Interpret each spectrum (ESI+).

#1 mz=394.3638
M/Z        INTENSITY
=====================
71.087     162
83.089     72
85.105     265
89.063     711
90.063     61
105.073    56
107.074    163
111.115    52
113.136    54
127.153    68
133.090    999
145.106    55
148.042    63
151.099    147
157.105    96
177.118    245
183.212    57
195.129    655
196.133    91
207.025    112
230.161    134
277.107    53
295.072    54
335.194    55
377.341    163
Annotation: Low-mass fragments fit 111.115 C8H15+, 71.087 C5H11+. RT = 447 s

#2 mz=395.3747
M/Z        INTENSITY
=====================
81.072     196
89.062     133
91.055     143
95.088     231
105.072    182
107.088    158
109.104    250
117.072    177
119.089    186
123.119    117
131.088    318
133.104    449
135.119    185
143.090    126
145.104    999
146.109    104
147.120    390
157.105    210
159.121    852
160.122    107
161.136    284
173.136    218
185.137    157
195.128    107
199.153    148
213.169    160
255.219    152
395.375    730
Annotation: Low-mass fragments fit 89.062 C4H9O2+, 81.072 C6H9+. RT = 461 s

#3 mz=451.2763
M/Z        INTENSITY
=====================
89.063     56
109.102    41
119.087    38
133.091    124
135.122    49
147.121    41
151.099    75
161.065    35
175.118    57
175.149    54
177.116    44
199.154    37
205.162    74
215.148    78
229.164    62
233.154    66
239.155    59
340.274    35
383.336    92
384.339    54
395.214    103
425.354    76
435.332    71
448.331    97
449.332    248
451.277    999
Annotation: Mass differences fit C4H8 to 395.214. Low-mass fragments fit 109.102 C8H13+. RT = 467 s

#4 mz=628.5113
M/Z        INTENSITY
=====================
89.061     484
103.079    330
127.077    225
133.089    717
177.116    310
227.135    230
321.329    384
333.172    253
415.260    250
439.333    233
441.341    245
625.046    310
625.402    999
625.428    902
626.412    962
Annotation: Low-mass fragments fit 127.077 C7H11O2+, 89.061 C4H9O2+. RT = 480 s

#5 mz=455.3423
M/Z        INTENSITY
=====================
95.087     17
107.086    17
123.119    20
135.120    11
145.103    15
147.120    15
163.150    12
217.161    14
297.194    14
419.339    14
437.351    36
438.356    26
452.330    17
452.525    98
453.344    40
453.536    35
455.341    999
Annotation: Low-mass fragments fit 123.119 C9H15+, 107.086 C8H11+, 95.087 C7H11+. RT = 502 s

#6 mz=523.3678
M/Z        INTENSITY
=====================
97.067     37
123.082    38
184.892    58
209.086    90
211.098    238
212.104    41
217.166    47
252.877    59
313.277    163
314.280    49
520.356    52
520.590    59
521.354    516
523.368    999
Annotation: Ion formula probably C28H52NaO7+. A better scan would help confirm this. RT = 507 s

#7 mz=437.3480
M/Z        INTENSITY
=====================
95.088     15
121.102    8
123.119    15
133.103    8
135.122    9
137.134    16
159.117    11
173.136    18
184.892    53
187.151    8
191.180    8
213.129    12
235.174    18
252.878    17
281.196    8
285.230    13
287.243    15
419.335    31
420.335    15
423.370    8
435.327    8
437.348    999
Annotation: Mass differences fit H2O to 419.335. Low-mass fragments fit 137.134 C10H17+, 121.102 C9H13+. RT = 530 s

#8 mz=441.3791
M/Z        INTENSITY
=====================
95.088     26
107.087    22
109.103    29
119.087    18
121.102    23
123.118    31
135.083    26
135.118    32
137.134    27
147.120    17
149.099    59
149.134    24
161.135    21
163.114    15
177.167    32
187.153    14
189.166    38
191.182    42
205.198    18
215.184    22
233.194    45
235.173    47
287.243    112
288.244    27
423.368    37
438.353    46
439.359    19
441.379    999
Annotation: Mass differences fit H2O to 423.368. Low-mass fragments fit 149.134 C11H17+, 137.134 C10H17+, 135.118 C10H15+, 123.118 C9H15+, 109.103 C8H13+. RT = 531 s

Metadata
Organism: Homo sapiens
Acquired on: impact
Preparation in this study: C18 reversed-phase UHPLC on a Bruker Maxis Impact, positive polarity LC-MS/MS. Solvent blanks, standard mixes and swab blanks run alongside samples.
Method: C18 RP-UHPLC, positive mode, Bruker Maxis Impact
Material: Urine
Project: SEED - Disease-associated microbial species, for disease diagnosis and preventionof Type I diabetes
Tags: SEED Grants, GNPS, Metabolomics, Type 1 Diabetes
